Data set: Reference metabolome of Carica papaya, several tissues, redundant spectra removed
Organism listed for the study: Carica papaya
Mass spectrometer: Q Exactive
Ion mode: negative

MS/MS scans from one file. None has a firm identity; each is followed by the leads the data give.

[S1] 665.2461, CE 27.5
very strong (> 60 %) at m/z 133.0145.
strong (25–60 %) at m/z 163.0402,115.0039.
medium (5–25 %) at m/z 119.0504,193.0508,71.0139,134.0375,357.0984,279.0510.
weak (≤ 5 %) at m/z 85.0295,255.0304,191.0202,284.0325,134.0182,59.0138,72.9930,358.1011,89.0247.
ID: Fragments: 163.0402 C9H7O3-, 133.0145 C4H5O5-. Likely formula C32H42O15 ([M-H]-, ion C32H41O15-).

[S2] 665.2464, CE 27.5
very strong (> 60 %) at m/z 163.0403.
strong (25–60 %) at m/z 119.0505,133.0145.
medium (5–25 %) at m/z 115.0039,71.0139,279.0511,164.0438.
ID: Likely formula C32H42O15 ([M-H]-, ion C32H41O15-).

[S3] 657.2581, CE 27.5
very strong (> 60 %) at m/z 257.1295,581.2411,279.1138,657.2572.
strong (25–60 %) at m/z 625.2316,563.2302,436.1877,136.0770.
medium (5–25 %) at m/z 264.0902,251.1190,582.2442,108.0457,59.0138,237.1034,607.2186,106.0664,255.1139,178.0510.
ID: Neutral losses: CH4O to 625.2316. By mass alone: 136.0770 C8H10NO-, 108.0457 C6H6NO-, 59.0138 C2H3O2-.

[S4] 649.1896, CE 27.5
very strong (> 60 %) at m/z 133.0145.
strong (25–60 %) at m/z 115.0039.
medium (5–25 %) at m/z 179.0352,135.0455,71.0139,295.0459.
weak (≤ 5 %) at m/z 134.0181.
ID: By mass alone: 115.0039 C4H3O4-, 71.0139 C3H3O2-. Candidate ion formulas, none certain: C29H33N2O15- (92% of fragment height).

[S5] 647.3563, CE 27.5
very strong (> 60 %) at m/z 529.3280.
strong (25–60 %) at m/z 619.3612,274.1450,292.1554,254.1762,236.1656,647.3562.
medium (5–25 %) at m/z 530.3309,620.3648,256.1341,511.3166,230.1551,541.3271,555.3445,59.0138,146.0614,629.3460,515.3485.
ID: Neutral losses: CO to 619.3612. By mass alone: 59.0138 C2H3O2-. Candidate ion formulas, none certain: C34H51N2O10- (90% of fragment height).

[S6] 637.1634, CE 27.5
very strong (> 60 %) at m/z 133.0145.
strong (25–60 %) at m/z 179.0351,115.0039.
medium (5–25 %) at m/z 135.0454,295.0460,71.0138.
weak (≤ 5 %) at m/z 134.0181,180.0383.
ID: Tentative composition C25H33O19-.

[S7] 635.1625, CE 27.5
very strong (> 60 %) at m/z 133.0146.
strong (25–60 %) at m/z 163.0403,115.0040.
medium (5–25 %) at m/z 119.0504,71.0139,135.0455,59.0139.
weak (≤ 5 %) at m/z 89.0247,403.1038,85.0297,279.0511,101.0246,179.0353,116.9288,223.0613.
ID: Fragments: 163.0403 C9H7O3-, 133.0146 C4H5O5-, 119.0504 C8H7O-, 115.0040 C4H3O4-. Likely formula C29H32O16 ([M-H]-, ion C29H31O16-).

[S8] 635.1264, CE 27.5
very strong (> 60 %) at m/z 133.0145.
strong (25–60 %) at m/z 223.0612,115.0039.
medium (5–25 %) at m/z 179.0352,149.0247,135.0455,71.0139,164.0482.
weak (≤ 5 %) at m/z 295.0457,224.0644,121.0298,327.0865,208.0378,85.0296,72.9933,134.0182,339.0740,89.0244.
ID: Tentative composition C28H27O17-.

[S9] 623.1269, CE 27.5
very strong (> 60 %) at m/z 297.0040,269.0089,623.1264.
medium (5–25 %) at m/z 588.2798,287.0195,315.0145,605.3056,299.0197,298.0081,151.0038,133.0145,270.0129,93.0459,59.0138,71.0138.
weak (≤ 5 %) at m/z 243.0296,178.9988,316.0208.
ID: Tentative composition C27H27O17-.

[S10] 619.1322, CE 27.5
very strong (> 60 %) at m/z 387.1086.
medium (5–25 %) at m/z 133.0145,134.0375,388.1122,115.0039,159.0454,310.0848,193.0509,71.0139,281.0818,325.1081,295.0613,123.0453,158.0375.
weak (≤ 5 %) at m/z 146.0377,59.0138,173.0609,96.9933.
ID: By mass alone: 123.0453 C7H7O2-, 115.0039 C4H3O4-, 71.0139 C3H3O2-. Candidate ion formulas, none certain: C28H27O16- (97% of fragment height).

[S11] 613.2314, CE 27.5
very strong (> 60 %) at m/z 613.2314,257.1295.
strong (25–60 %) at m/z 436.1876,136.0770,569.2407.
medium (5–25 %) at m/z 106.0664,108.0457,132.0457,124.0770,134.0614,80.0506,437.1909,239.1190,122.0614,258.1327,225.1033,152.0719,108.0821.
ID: By mass alone: 136.0770 C8H10NO-, 108.0457 C6H6NO-, 106.0664 C7H8N-. Candidate ion formulas, none certain: C33H33N4O8- (97% of fragment height).

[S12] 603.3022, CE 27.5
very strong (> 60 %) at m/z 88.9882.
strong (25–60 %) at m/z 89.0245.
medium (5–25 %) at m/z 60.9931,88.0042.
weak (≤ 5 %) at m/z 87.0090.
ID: By mass alone: 89.0245 C3H5O3-. Candidate ion formulas, none certain: C30H43N4O9- (96% of fragment height).

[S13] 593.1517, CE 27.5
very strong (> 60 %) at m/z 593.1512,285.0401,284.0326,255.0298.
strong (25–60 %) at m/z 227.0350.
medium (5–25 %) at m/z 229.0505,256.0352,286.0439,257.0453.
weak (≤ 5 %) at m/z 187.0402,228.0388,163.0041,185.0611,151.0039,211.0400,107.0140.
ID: Tentatively kaempferol-3-O-rutinoside, CC1OC(OCC2OC(Oc3c(-c4ccc(O)cc4)oc4cc(O)cc(O)c4c3=O)C(O)C(O)C2O)C(O)C(O)C1O or a related isomer (C27H30O15, [M-H]-). Class: Flavonoids.
Possible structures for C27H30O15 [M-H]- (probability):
- kaempferol-3-O-rutinoside, CC1OC(OCC2OC(Oc3c(-c4ccc(O)cc4)oc4cc(O)cc(O)c4c3=O)C(O)C(O)C2O)C(O)C(O)C1O (0.67)
- Kaempferol-3-O-glucoside-3''-rhamnoside, CC1OC(OC2C(O)C(CO)OC(Oc3c(-c4ccc(O)cc4)oc4cc(O)cc(O)c4c3=O)C2O)C(O)C(O)C1O (0.03)
- Kaempferol-7-O-neohesperidoside, CC1OC(OC2C(Oc3c(-c4ccc(O)cc4)oc4cc(O)cc(O)c4c3=O)OC(CO)C(O)C2O)C(O)C(O)C1O (0.03)
- other (0.27)

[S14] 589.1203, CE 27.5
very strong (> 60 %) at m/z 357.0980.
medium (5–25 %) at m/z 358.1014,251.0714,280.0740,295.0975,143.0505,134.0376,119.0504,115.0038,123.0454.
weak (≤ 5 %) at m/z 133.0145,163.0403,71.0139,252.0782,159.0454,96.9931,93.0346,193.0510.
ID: Candidate ion formulas, none certain: C27H25O15- (96% of fragment height). Top candidate: [M-H]- of C27H26O15. Assuming C27H25O15-: main product ions: 357.0980 C19H17O7-, 295.0975 C18H15O4-, 251.0714 C16H11O3-.

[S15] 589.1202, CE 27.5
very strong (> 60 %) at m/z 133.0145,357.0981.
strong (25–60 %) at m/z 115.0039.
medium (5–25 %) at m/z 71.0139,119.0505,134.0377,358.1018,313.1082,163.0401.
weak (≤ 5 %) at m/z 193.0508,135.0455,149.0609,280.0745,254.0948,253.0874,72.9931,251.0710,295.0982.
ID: Candidate ion formulas, none certain: C27H25O15- (100% of fragment height). Top candidate: [M-H]- of C27H26O15. Assuming C27H25O15-: main product ions: 357.0981 C19H17O7-, 133.0145 C4H5O5-, 115.0039 C4H3O4-, 71.0139 C3H3O2-.

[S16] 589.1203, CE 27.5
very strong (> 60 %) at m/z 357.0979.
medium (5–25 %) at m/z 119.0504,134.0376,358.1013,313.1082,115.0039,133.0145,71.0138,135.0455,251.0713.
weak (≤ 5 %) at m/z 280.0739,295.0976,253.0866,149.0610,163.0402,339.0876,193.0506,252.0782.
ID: By mass alone: 115.0039 C4H3O4-, 71.0138 C3H3O2-. Candidate ion formulas, none certain: C27H25O15- (100% of fragment height). Top candidate: [M-H]- of C27H26O15.

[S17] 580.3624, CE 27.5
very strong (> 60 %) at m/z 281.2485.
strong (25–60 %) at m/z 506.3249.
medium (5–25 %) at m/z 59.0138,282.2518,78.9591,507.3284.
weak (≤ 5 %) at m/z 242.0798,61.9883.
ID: A weak lead: LPC 18:1, C26H52NO7P, [M+CH3COO]-.

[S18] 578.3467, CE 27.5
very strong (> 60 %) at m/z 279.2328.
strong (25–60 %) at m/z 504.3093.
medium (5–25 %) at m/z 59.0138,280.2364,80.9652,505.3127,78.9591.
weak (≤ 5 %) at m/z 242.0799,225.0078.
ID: Fragments: 504.3093 C25H47NO7P-, 279.2328 C18H31O2-. A weak lead: LPC 18:2, C26H50NO7P, [M+CH3COO]-.

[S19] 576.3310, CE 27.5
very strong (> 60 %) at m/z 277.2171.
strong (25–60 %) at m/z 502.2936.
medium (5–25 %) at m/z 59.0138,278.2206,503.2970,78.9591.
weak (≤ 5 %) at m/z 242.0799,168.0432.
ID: Assigned ions: 502.2936 C25H45NO7P-, 277.2171 C18H29O2-, 78.9591 O3P-, 59.0138 C2H3O2-. Likely formula C26H48NO7P ([M+CH3COO]-, ion C28H51NO9P-). Class: Glycerophospholipids.

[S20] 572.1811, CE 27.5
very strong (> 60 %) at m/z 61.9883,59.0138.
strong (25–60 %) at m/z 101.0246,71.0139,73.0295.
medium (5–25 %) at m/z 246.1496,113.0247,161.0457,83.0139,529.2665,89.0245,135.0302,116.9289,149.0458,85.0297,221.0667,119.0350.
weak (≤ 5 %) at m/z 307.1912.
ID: By mass alone: 101.0246 C4H5O3-, 71.0139 C3H3O2-, 59.0138 C2H3O2-. Candidate ion formulas, none certain: C21H34NO17- (90% of fragment height).

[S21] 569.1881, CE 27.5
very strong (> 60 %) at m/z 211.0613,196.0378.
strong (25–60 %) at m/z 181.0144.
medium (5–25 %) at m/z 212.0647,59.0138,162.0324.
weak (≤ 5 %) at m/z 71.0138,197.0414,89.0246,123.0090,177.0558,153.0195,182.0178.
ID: Fragment formulas: 211.0613 C10H11O5-, 181.0144 C8H5O5-, 71.0138 C3H3O2-, 59.0138 C2H3O2-. Tentative composition C26H33O14-.

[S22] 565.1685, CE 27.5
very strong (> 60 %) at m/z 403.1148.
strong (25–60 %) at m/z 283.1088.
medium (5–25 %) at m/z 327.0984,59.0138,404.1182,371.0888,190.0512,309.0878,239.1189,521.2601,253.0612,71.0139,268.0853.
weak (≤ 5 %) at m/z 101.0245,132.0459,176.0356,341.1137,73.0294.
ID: Neutral losses: C6H10O5 to 403.1148. Fragment formulas: 403.1148 C19H19N2O8-, 327.0984 C17H15N2O5-, 283.1088 C16H15N2O3-. Tentative composition C25H29N2O13-.

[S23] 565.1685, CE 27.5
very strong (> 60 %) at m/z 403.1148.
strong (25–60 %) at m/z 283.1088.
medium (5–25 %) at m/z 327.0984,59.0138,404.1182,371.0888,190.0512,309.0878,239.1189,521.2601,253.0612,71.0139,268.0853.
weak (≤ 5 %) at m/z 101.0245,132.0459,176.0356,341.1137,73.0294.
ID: Neutral losses: C6H10O5 to 403.1148. Tentative composition C25H29N2O13-.

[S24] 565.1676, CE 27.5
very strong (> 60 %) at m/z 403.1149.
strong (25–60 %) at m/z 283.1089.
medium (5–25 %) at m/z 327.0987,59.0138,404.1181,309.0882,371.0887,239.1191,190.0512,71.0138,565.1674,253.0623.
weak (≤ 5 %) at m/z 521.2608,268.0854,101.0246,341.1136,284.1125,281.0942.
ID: Neutral losses: C6H10O5 to 403.1149. Main product ions: 403.1149 C19H19N2O8-, 371.0887 C18H15N2O7-, 327.0987 C17H15N2O5-, 309.0882 C17H13N2O4-, 283.1089 C16H15N2O3-, 59.0138 C2H3O2-. Tentative composition C25H29N2O13-.

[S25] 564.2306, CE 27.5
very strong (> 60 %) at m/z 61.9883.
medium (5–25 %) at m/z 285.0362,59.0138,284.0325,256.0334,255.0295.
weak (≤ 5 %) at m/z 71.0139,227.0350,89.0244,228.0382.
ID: By mass alone: 59.0138 C2H3O2-. Candidate ion formulas, none certain: C24H38NO14- (91% of fragment height).
